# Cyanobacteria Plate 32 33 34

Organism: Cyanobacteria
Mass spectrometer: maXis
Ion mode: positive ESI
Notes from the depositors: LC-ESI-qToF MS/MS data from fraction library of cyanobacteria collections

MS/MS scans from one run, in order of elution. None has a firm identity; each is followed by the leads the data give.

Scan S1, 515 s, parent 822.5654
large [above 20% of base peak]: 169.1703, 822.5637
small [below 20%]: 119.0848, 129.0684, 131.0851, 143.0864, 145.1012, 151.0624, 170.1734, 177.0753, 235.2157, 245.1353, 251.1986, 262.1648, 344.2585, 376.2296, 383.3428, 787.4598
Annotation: Low-mass fragments fit 169.1703 C10H21N2+, 145.1012 C11H13+, 143.0864 C11H11+, 131.0851 C10H11+, 119.0848 C9H11+. Formula: undetermined. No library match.

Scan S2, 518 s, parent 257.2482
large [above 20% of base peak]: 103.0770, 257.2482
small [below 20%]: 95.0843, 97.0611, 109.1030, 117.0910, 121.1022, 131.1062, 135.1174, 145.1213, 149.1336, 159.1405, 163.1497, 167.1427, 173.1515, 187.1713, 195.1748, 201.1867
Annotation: Ion C16H33O2+, likely [M+H]+ of C16H32O2; structure open.

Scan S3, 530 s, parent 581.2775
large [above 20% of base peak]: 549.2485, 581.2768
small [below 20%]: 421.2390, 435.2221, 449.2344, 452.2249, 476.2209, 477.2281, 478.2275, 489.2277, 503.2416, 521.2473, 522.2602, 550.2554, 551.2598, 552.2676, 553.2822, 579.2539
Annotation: Precursor loses CO to 553.2822, CH4O to 549.2485, C5H8O4 to 449.2344. Formula: undetermined. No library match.

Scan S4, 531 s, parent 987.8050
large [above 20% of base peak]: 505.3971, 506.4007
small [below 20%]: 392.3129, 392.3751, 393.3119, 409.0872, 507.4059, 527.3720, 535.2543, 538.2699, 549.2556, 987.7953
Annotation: Ion C56H108N4NaO8+, likely [2M+Na]+ of C28H54N2O4; structure open. Class: Carboxylic acids and derivatives. Another ion of the same compound would help confirm this.

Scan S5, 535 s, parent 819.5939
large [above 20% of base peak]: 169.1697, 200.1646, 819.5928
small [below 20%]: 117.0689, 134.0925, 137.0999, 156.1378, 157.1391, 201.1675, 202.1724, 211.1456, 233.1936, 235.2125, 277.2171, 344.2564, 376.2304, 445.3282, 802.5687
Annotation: Precursor loses NH3 to 802.5687. Low-mass fragments fit 169.1697 C10H21N2+. Formula: undetermined. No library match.

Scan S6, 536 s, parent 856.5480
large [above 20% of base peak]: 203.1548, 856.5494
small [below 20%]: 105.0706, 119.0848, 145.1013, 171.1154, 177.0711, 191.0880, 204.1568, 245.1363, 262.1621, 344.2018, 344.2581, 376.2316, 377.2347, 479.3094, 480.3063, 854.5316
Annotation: Low-mass fragments fit 145.1013 C11H13+, 119.0848 C9H11+, 105.0706 C8H9+. Formula: undetermined. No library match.

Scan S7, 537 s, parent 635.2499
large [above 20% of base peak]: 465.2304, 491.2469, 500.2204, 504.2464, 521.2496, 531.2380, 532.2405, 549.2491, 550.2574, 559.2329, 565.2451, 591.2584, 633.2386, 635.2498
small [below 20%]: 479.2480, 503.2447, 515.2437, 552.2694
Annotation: Precursor loses CO2 to 591.2584, C3H2O3 to 549.2491. Formula: undetermined. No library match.

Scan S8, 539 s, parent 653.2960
large [above 20% of base peak]: 521.2491, 565.2429 [C33H33N4O5+ loss of C4H8O2], 566.2486 [C33H34N4O5+•], 651.2853, 653.2974 [C37H41N4O7+ (precursor)]
small [below 20%]: 253.1494 [C8H21N4O5+], 397.2147, 480.2398, 503.2448, 504.2424 [C36H30N3+ loss of CH11NO7], 522.2535, 547.2382, 563.2325, 564.2734, 567.2550, 607.2531 [C35H35N4O6+ loss of C2H6O], 608.2476, 651.4036
Annotation: Tentative composition C37H41N4O7+. This scan alone may not settle the call.

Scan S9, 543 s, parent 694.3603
large [above 20% of base peak]: 600.3328, 676.3499 [C40H46N5O5+ loss of H2O], 677.3521, 694.3589 [C40H48N5O6+ (precursor)]
small [below 20%]: 421.2386, 465.2275, 485.2300, 501.2280, 502.2310 [C29H32N3O5+ loss of C11H16N2O], 503.2430, 588.3315, 590.3489, 601.3354, 602.3380, 616.3281 [C38H42N5O3+ loss of C2H6O3], 617.3351, 618.3401, 678.3531
Annotation: Ion C40H48N5O6+, likely [M+H]+ of C40H47N5O6; structure open. Class: Tetrapyrroles and derivatives.

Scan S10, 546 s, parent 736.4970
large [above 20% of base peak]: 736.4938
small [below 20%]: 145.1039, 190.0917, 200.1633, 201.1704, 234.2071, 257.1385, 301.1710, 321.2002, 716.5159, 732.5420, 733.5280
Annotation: Tentative composition C41H71NO8P+. This scan alone may not settle the call.

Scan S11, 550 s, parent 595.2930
large [above 20% of base peak]: 549.2506 [C33H33N4O4+ loss of C2H6O], 550.2579, 593.2756, 595.2933 [C35H39N4O5+ (precursor)]
small [below 20%]: 421.2370, 435.2195 [C28H27N4O+ loss of C7H12O4], 449.2321, 450.2362 [C26H32N3O4+ loss of C9H7NO], 476.2200, 477.2278 [C30H29N4O2+ loss of C5H10O3], 503.2461 [C32H31N4O2+ loss of C3H8O3], 521.2536 [C32H33N4O3+ loss of C3H6O2], 522.2615 [C34H36NO4+ loss of CH3N3O], 533.2543 [C33H33N4O3+ loss of C2H6O2], 534.2620, 551.2598, 567.2965 [C34H39N4O4+ loss of CO], 568.3049
Annotation: Ion C35H39N4O5+, likely [M+H]+ of C35H38N4O5; structure open. Class: Tetrapyrroles and derivatives.

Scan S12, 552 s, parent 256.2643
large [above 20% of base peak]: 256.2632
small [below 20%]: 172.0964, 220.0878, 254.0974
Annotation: Tentative composition C16H34NO+.

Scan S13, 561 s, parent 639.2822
large [above 20% of base peak]: 552.2724, 639.2810 [C36H39N4O7+ (precursor)]
small [below 20%]: 421.2437, 422.2456, 451.2150, 465.2282, 466.2331 [C26H32N3O5+ loss of C10H7NO2], 503.2449, 507.2759, 508.2813 [C34H38NO3+ loss of C2HN3O4], 509.2868, 535.2701, 536.2723, 537.2484 [C32H33N4O4+ loss of C4H6O3], 538.2517, 553.2782, 579.2601 [C34H35N4O5+ loss of C2H4O2], 621.2705 [C36H37N4O6+ loss of H2O]
Annotation: Tentative composition C36H39N4O7+.

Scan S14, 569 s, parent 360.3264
large [above 20% of base peak]: 105.0697 [C8H9+], 360.3264 [C24H42NO+ (precursor)]
small [below 20%]: 103.0507, 106.0739, 122.0959 [C8H12N+], 129.0712, 256.2606
Annotation: [M+H]+ of C24H41NO; probably C16 0 N-Acyl 2-phenylethylamine, CCCCCCCCCCCCCCCC(=O)NCCc1ccccc1 or a near isomer. Class: Fatty Acyls.
Possible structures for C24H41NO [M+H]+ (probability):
C16 0 N-Acyl 2-phenylethylamine, CCCCCCCCCCCCCCCC(=O)NCCc1ccccc1 0.80
something else 0.20

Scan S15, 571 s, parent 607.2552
large [above 20% of base peak]: 607.2548 [C35H35N4O6+ (precursor)]
small [below 20%]: 142.9381, 452.2194, 464.2177 [C26H30N3O5+ loss of C9H5NO], 474.2360, 476.2199, 491.2046, 492.2155, 503.2450, 504.2492, 531.2322, 535.2675 [C33H35N4O3+ loss of C2O3], 547.2341 [C33H31N4O4+ loss of C2H4O2], 548.2330 [C34H32N2O5+•], 551.2675 [C33H35N4O4+ loss of C2O2], 563.2697, 579.2604 [C34H35N4O5+ loss of CO], 580.2590
Annotation: Tentative composition C35H35N4O6+.

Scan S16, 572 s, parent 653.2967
large [above 20% of base peak]: 549.2872, 566.2869, 653.2963 [C37H41N4O7+ (precursor)]
small [below 20%]: 422.2448, 452.2192, 479.2440, 507.2795, 508.2727 [C36H34N3+ loss of CH7NO7], 534.2693 [C31H38N2O6+•], 537.2570 [C30H37N2O7+ loss of C7H4N2], 538.2709 [C33H36N3O4+ loss of C4H5NO3], 551.2640 [C33H35N4O4+ loss of C4H6O3], 552.2598, 561.2631, 565.2869, 567.2904, 593.2814, 635.2812
Annotation: Tentative composition C37H41N4O7+.

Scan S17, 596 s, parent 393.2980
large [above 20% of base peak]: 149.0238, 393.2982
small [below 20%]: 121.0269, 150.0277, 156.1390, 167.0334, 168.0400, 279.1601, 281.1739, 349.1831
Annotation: Ion C22H42NaO4+, likely [M+Na]+ of C22H42O4; structure open.

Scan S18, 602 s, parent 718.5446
large [above 20% of base peak]: 266.2816, 284.2956 [C18H38NO+], 524.5034 [C33H66NO3+ loss of C6H10O7], 525.5073, 542.5134 [C33H68NO4+ loss of C6H8O6], 543.5152, 718.5412 [C39H76NO10+ (precursor)]
small [below 20%]: 240.2697 [C16H34N+], 258.2426 [C15H32NO2+], 259.2443, 284.3437, 285.2973, 414.2842 [C22H40NO6+], 526.5111, 544.5193, 545.5297 [C37H69O2+ loss of C2H7NO8], 700.5317 [C39H74NO9+ loss of H2O], 716.5972
Annotation: [M+H]+ of C39H75NO10; probably CCCCCCCCCCCCCCCC(O)C(COC1OC(C(=O)O)C(O)C(O)C1O)NC(=O)C(O)CCCCCCCCCCCCC or a near isomer. Class: Sphingolipids.
Possible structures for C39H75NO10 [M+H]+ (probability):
CCCCCCCCCCCCCCCC(O)C(COC1OC(C(=O)O)C(O)C(O)C1O)NC(=O)C(O)CCCCCCCCCCCCC 0.73
something else 0.27

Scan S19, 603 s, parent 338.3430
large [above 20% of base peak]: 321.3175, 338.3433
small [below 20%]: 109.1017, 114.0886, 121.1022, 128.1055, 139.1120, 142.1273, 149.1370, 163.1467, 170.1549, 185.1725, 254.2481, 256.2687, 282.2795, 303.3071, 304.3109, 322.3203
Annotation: Ion formula C22H44NO+; adduct and structure open. This scan alone may not settle the call.

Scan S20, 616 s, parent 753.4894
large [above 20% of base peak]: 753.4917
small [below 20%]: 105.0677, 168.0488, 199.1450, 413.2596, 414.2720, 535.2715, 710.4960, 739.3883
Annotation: Tentative composition C38H74O12P+. This scan alone may not settle the call.

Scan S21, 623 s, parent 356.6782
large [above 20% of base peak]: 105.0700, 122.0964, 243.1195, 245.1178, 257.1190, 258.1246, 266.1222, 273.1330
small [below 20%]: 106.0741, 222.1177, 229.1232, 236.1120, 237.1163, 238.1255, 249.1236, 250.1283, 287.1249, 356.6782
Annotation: Low-mass fragments fit 122.0964 C8H12N+, 105.0700 C8H9+. Formula: undetermined. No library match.

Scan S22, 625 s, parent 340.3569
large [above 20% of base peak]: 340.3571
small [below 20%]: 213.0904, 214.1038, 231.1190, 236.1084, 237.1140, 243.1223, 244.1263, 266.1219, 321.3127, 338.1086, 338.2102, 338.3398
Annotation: Ion formula C22H46NO+; adduct and structure open. This scan alone may not settle the call.

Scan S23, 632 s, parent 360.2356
large [above 20% of base peak]: 360.2348 [C22H34NOS+ (precursor)]
small [below 20%]: 105.0688 [C8H9+], 119.0885 [C6H15S+], 129.0691 [C10H9+], 140.0482, 143.0864 [C11H11+], 152.0520 [C8H10NS+], 328.2111 [C21H30NS+ loss of CH4O]
Annotation: Tentative composition C22H34NOS+.
Possible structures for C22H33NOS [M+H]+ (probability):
Curacin D, C=CCC(CCC=CC=CCCC=CC1CSC(C2CC2C)=N1)OC 0.43
C=CCC(O)CCC(C)=CC=CCCC=CC1CSC(C2CC2C)=N1 0.10
C=CCC(CCC(C)=CC=CCCC=CC1CSC(C2CC2)=N1)OC 0.05
something else 0.42

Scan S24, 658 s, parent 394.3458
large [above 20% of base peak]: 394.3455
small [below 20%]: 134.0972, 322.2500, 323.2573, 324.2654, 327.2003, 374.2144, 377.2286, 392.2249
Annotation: Ion formula C28H44N+; adduct and structure open. This scan alone may not settle the call.

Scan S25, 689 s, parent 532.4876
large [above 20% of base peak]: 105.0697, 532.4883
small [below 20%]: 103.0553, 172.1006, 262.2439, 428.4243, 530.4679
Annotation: Low-mass fragments fit 105.0697 C8H9+, 103.0553 C8H7+. Formula: undetermined. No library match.
